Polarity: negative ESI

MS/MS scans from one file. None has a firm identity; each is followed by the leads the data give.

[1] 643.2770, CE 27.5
[59.0138 83] = C2H3O2-
[71.0139 54] = C3H3O2-
[83.0139 38] = C4H3O2-
[89.0244 44] = C3H5O3-
[97.0296 38] = C5H5O2-
[101.0245 39] = C4H5O3-
[109.0296 90] = C6H5O2-
[121.0297 40] = C7H5O2-
[122.0376 90] = C7H6O2-•
[123.0456 52] = C7H7O2-
[137.0246 270] = C7H5O3-
[161.0607 42] = C10H9O2-
[164.0117 55]
[165.0194 372] = C8H5O4-
[179.0352 42] = C9H7O4-
[203.0713 78] = C12H11O3-
[205.0507 102] = C11H9O4-
[643.2769 1000] = C34H43O12- (precursor)
Annotation: Likely formula C34H44O12 ([M-H]-, ion C34H43O12-).

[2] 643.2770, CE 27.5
[59.0138 83] = C2H3O2-
[71.0138 54] = C3H3O2-
[89.0245 38] = C3H5O3-
[97.0297 35] = C5H5O2-
[101.0245 34] = C4H5O3-
[109.0297 76] = C6H5O2-
[121.0298 34] = C7H5O2-
[122.0376 87] = C7H6O2-•
[123.0456 47] = C7H7O2-
[137.0246 250] = C7H5O3-
[149.0246 35] = C8H5O3-
[161.0609 36] = C10H9O2-
[164.0118 53]
[165.0194 352] = C8H5O4-
[179.0351 44] = C9H7O4-
[203.0713 57] = C12H11O3-
[205.0506 94] = C11H9O4-
[643.2770 1000] = C34H43O12- (precursor)
Annotation: Likely formula C34H44O12 ([M-H]-, ion C34H43O12-).

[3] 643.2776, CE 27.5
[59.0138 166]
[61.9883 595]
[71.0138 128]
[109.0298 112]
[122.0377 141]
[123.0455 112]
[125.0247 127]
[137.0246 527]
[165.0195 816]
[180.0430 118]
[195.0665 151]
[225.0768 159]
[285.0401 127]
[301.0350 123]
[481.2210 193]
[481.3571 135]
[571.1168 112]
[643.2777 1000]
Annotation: Low-mass fragments fit 125.0247 C6H5O3-, 123.0455 C7H7O2-, 109.0298 C6H5O2-, 71.0138 C3H3O2-, 59.0138 C2H3O2-. Formula candidates: C35H39N4O8- (92% of fragment height).

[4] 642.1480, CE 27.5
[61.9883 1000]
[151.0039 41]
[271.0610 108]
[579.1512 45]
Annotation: Formula candidates: C30H28NO15- (96% of fragment height); C18H32N3O22- (96% of fragment height).

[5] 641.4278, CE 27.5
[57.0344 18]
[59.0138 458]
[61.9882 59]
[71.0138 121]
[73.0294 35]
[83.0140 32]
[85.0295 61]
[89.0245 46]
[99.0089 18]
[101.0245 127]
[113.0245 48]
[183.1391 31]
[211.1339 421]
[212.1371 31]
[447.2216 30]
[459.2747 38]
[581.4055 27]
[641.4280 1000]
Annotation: Low-mass fragments fit 113.0245 C5H5O3-, 101.0245 C4H5O3-, 89.0245 C3H5O3-, 85.0295 C4H5O2-, 83.0140 C4H3O2-, 73.0294 C3H5O2-, 71.0138 C3H3O2-, 59.0138 C2H3O2-. Formula candidates: C36H57N4O6- (90% of fragment height).

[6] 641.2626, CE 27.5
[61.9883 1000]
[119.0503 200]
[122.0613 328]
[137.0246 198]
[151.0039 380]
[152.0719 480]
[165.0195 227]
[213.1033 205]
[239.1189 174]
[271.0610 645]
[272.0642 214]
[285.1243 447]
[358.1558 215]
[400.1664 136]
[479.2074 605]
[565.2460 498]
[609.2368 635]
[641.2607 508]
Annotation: Mass differences fit CH4O to 609.2368. Low-mass fragments fit 152.0719 C8H10NO2-, 122.0613 C7H8NO-.

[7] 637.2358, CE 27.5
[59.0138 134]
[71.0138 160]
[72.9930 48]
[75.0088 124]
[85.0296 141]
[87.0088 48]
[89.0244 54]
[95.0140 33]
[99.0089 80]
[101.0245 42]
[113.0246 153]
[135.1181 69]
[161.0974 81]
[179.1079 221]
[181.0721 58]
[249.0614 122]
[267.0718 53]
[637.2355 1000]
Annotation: Formula candidates: C27H41O17- (100% of fragment height); C28H37N4O13- (100% of fragment height). If C27H41O17-: fragment formulas: 267.0718 C9H15O9-, 249.0614 C9H13O8-, 181.0721 C6H13O6-, 179.1079 C11H15O2-, 161.0974 C11H13O-, 135.1181 C10H15-, 113.0246 C5H5O3-, 101.0245 C4H5O3-, 99.0089 C4H3O3-, 95.0140 C5H3O2-, 89.0244 C3H5O3-, 87.0088 C3H3O3-, 85.0296 C4H5O2-, 75.0088 C2H3O3-, 72.9930 C2HO3-, 71.0138 C3H3O2-, 59.0138 C2H3O2-. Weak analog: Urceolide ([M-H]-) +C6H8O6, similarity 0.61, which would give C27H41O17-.

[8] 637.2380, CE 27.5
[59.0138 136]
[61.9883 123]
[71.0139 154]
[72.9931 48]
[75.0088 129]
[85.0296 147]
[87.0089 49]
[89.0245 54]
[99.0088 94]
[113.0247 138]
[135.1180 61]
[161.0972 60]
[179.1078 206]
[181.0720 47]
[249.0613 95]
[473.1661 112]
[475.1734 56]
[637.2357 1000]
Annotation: Low-mass fragments fit 135.1180 C10H15-, 113.0247 C5H5O3-, 99.0088 C4H3O3-, 89.0245 C3H5O3-, 87.0089 C3H3O3-, 85.0296 C4H5O2-, 75.0088 C2H3O3-, 72.9931 C2HO3-, 71.0139 C3H3O2-, 59.0138 C2H3O2-.

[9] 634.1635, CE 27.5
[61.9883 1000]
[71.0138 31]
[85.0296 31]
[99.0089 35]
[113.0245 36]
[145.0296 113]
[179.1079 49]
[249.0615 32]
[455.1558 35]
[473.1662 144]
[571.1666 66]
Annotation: Formula candidates: C25H32NO18- (95% of fragment height). If C25H32NO18-: assigned ions: 473.1662 C21H29O12-, 179.1079 C11H15O2-, 145.0296 C9H5O2-.

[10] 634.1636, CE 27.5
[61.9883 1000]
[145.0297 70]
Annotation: Formula candidates: C25H32NO18- (100% of fragment height).

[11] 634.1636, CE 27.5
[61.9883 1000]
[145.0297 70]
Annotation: Formula candidates: C25H32NO18- (100% of fragment height).

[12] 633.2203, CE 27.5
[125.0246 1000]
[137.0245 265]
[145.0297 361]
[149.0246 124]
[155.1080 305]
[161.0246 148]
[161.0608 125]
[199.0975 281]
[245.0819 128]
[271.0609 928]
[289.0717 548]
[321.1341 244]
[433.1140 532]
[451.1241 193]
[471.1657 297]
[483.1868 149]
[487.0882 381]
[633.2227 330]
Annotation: Low-mass fragments fit 155.1080 C9H15O2-, 125.0246 C6H5O3-. Formula candidates: C31H37O14- (100% of fragment height).

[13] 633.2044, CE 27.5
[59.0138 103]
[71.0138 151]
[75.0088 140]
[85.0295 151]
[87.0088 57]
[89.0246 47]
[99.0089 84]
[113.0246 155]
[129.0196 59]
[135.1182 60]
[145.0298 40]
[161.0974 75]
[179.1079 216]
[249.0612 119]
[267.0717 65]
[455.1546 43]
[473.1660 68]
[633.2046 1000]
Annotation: Formula candidates: C27H37O17- (100% of fragment height). If C27H37O17-: assigned ions: 473.1660 C21H29O12-, 455.1546 C21H27O11-, 267.0717 C9H15O9-, 249.0612 C9H13O8-, 179.1079 C11H15O2-, 161.0974 C11H13O-, 145.0298 C9H5O2-, 135.1182 C10H15-, 129.0196 C5H5O4-, 113.0246 C5H5O3-, 99.0089 C4H3O3-, 89.0246 C3H5O3-, 87.0088 C3H3O3-, 85.0295 C4H5O2-, 75.0088 C2H3O3-, 71.0138 C3H3O2-, 59.0138 C2H3O2-.

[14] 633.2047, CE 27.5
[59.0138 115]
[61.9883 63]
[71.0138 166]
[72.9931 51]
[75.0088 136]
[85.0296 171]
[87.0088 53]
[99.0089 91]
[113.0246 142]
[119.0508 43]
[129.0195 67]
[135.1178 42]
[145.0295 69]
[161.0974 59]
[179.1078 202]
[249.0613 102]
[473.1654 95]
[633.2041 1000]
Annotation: Formula candidates: C27H37O17- (96% of fragment height). If C27H37O17-: fragment formulas: 473.1654 C21H29O12-, 249.0613 C9H13O8-, 179.1078 C11H15O2-, 161.0974 C11H13O-, 145.0295 C9H5O2-, 135.1178 C10H15-, 129.0195 C5H5O4-, 119.0508 C8H7O-, 113.0246 C5H5O3-, 99.0089 C4H3O3-, 87.0088 C3H3O3-, 85.0296 C4H5O2-, 75.0088 C2H3O3-, 72.9931 C2HO3-, 71.0138 C3H3O2-, 59.0138 C2H3O2-.

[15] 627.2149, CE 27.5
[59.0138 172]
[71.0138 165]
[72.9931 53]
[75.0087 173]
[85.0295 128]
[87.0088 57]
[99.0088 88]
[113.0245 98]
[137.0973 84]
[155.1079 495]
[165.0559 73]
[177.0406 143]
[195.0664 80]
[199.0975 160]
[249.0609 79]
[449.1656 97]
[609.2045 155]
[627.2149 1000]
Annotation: Mass differences fit H2O to 609.2045. Formula candidates: C25H39O18- (93% of fragment height); C26H35N4O14- (97% of fragment height). If C25H39O18-: fragment formulas: 609.2045 C25H37O17-, 449.1656 C19H29O12-, 249.0609 C9H13O8-, 199.0975 C10H15O4-, 195.0664 C10H11O4-, 177.0406 C6H9O6-, 165.0559 C9H9O3-, 155.1079 C9H15O2-, 137.0973 C9H13O-, 113.0245 C5H5O3-, 99.0088 C4H3O3-, 87.0088 C3H3O3-, 85.0295 C4H5O2-, 75.0087 C2H3O3-, 72.9931 C2HO3-, 71.0138 C3H3O2-, 59.0138 C2H3O2-.
